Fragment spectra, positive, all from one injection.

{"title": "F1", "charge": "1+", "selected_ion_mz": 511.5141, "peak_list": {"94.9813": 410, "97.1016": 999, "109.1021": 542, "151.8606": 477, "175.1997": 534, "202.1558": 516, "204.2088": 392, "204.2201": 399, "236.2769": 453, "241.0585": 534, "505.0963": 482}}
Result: Tentative composition C33H67O3+. A better scan would help confirm this. Retention 4213 s.

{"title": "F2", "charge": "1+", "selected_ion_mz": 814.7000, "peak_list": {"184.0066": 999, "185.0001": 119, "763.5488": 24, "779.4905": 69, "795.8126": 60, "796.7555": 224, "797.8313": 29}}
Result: Tentative composition C47H94N2O6P+. The selected precursor is its M+1 isotope peak. Retention 4217 s.

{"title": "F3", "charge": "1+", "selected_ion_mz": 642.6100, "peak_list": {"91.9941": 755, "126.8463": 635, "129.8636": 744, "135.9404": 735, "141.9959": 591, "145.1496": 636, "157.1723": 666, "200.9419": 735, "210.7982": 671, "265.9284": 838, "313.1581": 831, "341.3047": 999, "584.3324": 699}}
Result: Tentative composition C39H80NO5+. Retention 4220 s.

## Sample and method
Sample origin: Mus musculus
Acquired on: LTQ Orbitrap Velos
Preparation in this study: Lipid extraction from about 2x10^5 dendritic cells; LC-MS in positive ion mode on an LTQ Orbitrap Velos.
Treatment: West Nile virus wild type (WNV-NY)
Method: lipidomics, positive mode, LTQ Orbitrap Velos
Material: dendritic cells
Time: 4 h
Title: Mouse dendritic cell lipidome response to wild-type West Nile virus (WNV-NY)
